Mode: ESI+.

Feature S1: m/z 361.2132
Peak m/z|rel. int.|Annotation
307.2652|6|
196.1341|28|C11H18NO2+
168.1390|70|C10H18NO+
149.1328|4|
137.1331|7|C10H17+
123.1175|8|C9H15+
121.1019|4|C9H13+
116.0713|5|C5H10NO2+
109.1019|8|C8H13+
107.0863|4|
97.0656|4|
95.0863|10|C7H11+
81.0707|11|C6H9+
70.0661|100|C4H8N+
Annotation: [M+H]+ of C20H28N2O4; a weak lead is CC(C)(C)CC(=O)N1CCCC1C(=O)NC(Cc1ccccc1)C(=O)O or something close to it. Likely class: Carboxylic acids and derivatives. Estimated probability 0.51. RT 1049 s.

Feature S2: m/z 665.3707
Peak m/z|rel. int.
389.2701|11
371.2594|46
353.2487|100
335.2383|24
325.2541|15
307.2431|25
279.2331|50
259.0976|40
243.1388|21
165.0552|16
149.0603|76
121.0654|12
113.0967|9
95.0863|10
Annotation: Candidate ion formulas, none certain: C39H53O9+ 0.71. Top candidate: [M+H]+ of C39H52O9. Assuming C39H53O9+: fragments: 389.2701 C24H37O4+, 371.2594 C24H35O3+, 353.2487 C24H33O2+, 335.2383 C24H31O+, 325.2541 C23H33O+, 307.2431 C23H31+, 279.2331 C18H31O2+, 259.0976 C15H15O4+, 243.1388 C16H19O2+, 165.0552 C9H9O3+, 149.0603 C9H9O2+, 121.0654 C8H9O+, 113.0967 C7H13O+, 95.0863 C7H11+. RT 1037 s.

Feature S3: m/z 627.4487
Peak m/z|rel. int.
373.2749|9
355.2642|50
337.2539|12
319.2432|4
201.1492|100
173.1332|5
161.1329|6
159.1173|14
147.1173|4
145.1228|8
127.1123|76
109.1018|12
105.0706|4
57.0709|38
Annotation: Fragments with one fitting formula: 161.1329 C12H17+, 159.1173 C12H15+, 127.1123 C8H15O+, 109.1018 C8H13+. RT 1046 s.

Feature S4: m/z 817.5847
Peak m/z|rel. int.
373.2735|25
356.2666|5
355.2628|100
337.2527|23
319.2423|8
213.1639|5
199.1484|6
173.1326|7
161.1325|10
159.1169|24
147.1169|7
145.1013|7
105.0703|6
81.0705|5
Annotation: The ion is C48H81O10+. Another ion of the same compound would help confirm this. RT 1044 s.

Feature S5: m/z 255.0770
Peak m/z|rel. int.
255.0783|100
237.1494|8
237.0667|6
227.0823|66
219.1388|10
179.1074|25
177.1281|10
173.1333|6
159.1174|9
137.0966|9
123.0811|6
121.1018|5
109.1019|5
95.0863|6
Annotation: Tentative composition C14H11N2O3+. The call may need more than this one scan. RT 1035 s.

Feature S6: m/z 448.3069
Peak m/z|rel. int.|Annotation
371.2592|29|C24H35O3+ (C2H7NO2 lost)
353.2486|100|C24H33O2+ (C2H9NO3 lost)
335.2381|70|C24H31O+
317.2276|32|C24H29+
297.1863|12|
285.1863|10|C19H25O2+
271.1703|37|C18H23O2+
253.1596|29|
245.1544|28|C16H21O2+
235.1489|19|C18H19+
227.1437|12|C16H19O+
209.1333|8|C16H17+
199.1490|7|C15H19+
95.0863|7|C7H11+
Annotation: Tentative composition C26H42NO5+. Likely class: Steroids and steroid derivatives. Estimated probability 0.79. RT 1031 s.

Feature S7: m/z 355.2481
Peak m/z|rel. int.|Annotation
250.1129|43|
161.1331|64|C12H17+
159.1174|84|C12H15+
147.1174|43|C11H15+
145.1017|45|C11H13+
136.0623|100|
133.1017|49|C10H13+
121.1018|47|C9H13+
111.0811|89|C7H11O+
109.1019|44|C8H13+
107.0862|51|C8H11+
105.0706|51|C8H9+
95.0863|60|C7H11+
81.0708|90|C6H9+
Annotation: Tentative composition C20H35O5+. Another ion of the same compound would help confirm this. Estimated probability 0.87. RT 1042 s.

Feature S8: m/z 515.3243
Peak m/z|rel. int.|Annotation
287.1764|29|C17H23N2O2+
260.1847|2|
259.1812|100|C16H23N2O+
231.1863|2|
229.1554|7|C11H21N2O3+
146.0968|6|C10H12N+
116.0712|14|C5H10NO2+
112.1127|31|C7H14N+
86.0972|7|C5H12N+
Annotation: Ion C28H43N4O5+, likely [M+H]+ of C28H42N4O5; structure open. Estimated probability 0.85. RT 1039 s.

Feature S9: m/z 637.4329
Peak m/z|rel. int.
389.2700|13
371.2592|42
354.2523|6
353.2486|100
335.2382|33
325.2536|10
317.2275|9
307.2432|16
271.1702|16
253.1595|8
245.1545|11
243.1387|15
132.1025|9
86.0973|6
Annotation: Fragments with one fitting formula: 132.1025 C6H14NO2+, 86.0973 C5H12N+. RT 1036 s.

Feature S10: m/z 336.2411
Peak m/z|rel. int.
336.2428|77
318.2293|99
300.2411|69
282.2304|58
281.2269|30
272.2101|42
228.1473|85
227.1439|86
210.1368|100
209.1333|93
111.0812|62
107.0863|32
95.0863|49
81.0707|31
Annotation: Fragments with one fitting formula: 111.0812 C7H11O+, 107.0863 C8H11+, 95.0863 C7H11+, 81.0707 C6H9+. RT 1031 s.

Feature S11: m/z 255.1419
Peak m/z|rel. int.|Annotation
237.1847|11|
237.1487|12|
237.1303|11|
219.1390|21|C14H19O2+ (H4S lost)
191.1438|10|C13H19O+ (CH4OS lost)
189.1282|16|C13H17O+ (CH6OS lost)
179.1074|100|C11H15O2+ (C3H8S lost)
155.0531|45|C8H11OS+
137.0967|21|C9H13O+
123.0811|10|C8H11O+
121.1019|10|C9H13+
109.1019|30|C8H13+
107.0863|10|C8H11+
95.0863|16|C7H11+
Annotation: Ion C14H23O2S+, likely [M+H]+ of C14H22O2S; structure open. Estimated probability 0.81. RT 1049 s.

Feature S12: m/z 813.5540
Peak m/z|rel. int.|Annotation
389.2694|15|C24H37O4+
387.2538|11|C24H35O4+
373.2742|28|
371.2586|100|C24H35O3+
369.2431|55|C24H33O3+
355.2637|76|C24H35O2+
353.2482|65|C24H33O2+
351.2327|28|C24H31O2+
337.2535|16|C24H33O+
335.2380|25|C24H31O+
333.2224|10|C24H29O+
261.1860|6|C17H25O2+
229.1593|7|C16H21O+
159.1173|9|C12H15+
Annotation: [2M+H]+ of C24H38O5; a weak lead is CC(CCC(=O)O)C1CCC2C3C(=O)C(O)C4CC(O)CCC4(C)C3CCC12C or something close to it. Likely class: Steroids and steroid derivatives. Another ion of the same compound would help confirm this. Estimated probability 0.65. RT 1045 s.

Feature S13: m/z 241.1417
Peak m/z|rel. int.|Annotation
241.1422|100|C11H22NaO4+ (precursor)
225.0437|52|
163.1486|39|
147.1176|35|C11H15+ (H7NaO4 lost)
135.1174|45|C10H15+
123.1175|35|C9H15+
123.0811|65|C8H11O+
121.1017|69|C9H13+
113.0604|37|C6H9O2+
109.1019|60|C8H13+
107.0862|50|C8H11+
95.0863|73|C7H11+
93.0707|48|C7H9+
81.0708|71|C6H9+
Annotation: Tentative composition C11H22NaO4+. Estimated probability 0.56. RT 1043 s.

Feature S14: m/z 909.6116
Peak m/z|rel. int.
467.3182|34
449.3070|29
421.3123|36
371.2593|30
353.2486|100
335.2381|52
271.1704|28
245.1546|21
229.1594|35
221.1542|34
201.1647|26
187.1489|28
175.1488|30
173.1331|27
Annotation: Fragments with one fitting formula: 173.1331 C13H17+. RT 1032 s.

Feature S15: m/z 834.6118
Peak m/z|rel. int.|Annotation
427.2470|3|
391.2855|9|C24H39O4+
374.2790|3|
373.2747|52|C24H37O3+
356.2677|5|
355.2639|100|C24H35O2+
343.2639|2|
337.2538|17|C24H33O+
319.2432|5|C24H31+
173.1331|3|
161.1331|4|C12H17+
159.1174|10|C12H15+
147.1174|3|
145.1016|3|
Annotation: Tentative composition C48H84NO10+. Estimated probability 0.62. RT 1050 s.

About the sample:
Source given for the study: C57BL/6
MS platform: Q-Exactive
Study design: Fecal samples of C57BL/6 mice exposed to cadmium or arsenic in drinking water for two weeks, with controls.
Method: nanoLC Q-Exactive positive DDA
Project: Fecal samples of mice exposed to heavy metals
